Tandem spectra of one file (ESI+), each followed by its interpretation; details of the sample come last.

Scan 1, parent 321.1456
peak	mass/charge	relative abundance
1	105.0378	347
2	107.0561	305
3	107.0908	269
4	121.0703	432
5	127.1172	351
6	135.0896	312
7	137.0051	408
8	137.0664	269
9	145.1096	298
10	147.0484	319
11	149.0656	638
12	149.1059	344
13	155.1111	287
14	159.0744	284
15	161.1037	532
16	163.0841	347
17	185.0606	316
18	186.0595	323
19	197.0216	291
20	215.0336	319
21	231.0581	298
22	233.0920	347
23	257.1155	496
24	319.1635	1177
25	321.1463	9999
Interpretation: Composition C19H22NaO3+; not identified further. This ion alone may not settle the call. Elutes at 3.6 min.

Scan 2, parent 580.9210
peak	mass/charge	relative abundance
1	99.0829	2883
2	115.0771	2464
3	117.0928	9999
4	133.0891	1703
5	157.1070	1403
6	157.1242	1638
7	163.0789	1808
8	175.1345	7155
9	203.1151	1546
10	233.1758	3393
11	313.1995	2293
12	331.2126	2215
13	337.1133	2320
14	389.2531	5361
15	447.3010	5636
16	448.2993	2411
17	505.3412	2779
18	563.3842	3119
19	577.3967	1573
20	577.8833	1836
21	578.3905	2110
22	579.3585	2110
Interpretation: Fragments with one fitting formula: 157.1242 C9H17O2+, 117.0928 C6H13O2+, 115.0771 C6H11O2+. No formula scored well. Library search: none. Elutes at 8.2 min.

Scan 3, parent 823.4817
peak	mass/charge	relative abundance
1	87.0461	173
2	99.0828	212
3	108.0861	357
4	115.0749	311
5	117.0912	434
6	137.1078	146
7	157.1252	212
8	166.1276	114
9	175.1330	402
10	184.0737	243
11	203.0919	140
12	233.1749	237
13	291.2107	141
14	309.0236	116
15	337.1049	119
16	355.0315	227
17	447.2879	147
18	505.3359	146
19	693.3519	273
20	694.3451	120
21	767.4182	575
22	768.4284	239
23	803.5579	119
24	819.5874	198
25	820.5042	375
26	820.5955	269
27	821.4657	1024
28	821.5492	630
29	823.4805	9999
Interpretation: Neutral losses: C4H8 to 767.4182. Fragments with one fitting formula: 87.0461 C4H7O2+. No formula scored well. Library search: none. Elutes at 9.8 min.

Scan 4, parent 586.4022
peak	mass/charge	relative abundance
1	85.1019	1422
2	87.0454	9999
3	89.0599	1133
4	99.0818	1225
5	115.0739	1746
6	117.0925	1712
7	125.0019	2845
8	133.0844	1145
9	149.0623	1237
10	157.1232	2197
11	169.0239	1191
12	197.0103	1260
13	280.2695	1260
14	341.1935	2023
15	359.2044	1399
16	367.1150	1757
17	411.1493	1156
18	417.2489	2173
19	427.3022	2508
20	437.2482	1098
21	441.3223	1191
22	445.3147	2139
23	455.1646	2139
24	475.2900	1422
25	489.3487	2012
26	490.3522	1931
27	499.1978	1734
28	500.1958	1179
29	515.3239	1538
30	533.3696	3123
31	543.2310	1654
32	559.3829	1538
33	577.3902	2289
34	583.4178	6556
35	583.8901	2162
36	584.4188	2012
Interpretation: Fragments with one fitting formula: 89.0599 C4H9O2+, 87.0454 C4H7O2+, 85.1019 C6H13+. No formula scored well. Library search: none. Elutes at 8.7 min.

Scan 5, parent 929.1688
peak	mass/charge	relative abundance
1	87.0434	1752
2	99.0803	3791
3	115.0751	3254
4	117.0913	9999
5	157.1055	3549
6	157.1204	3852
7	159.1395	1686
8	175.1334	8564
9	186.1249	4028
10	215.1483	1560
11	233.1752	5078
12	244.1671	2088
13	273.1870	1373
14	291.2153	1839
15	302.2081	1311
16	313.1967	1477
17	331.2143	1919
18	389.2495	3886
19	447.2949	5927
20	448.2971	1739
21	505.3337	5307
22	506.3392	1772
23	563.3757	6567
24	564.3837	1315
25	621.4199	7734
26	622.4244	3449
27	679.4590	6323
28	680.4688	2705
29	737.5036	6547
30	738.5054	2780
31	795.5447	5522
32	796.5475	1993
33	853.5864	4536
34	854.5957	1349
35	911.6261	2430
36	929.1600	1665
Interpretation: Fragments with one fitting formula: 87.0434 C4H7O2+. No formula scored well. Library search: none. Elutes at 10.8 min.

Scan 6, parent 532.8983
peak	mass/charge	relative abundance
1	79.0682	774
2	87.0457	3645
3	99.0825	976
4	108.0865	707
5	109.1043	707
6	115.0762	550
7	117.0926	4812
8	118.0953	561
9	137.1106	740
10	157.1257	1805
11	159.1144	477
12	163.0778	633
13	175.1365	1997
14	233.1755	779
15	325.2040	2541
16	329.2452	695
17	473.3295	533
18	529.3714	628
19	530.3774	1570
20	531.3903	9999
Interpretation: Fragments with one fitting formula: 99.0825 C6H11O+, 87.0457 C4H7O2+. No formula scored well. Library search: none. Elutes at 7.9 min.

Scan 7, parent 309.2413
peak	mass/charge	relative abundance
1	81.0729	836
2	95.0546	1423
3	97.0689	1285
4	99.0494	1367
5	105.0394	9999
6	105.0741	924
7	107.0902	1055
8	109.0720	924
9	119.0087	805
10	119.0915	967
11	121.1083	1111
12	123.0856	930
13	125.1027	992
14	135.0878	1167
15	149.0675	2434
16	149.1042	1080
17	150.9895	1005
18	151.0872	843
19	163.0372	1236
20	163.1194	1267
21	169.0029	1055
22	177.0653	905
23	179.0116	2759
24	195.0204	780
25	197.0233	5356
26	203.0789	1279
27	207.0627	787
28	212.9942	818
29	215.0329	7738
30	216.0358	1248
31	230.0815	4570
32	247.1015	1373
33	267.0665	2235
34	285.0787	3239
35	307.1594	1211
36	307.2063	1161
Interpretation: Best ion formula, uncertain: C19H33O3+. This spectrum alone may not be enough to confirm it. Much of the strong signal is not assigned to this ion. Elutes at 3.8 min.

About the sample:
Species: Homo sapiens
Acquired on: maXis
Preparation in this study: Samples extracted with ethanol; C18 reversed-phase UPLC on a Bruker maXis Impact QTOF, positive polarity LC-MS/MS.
Method: C18 RP-UPLC maXis Impact positive mode
Clinical group: healthy late preterm infant
Material: oral cavity swab
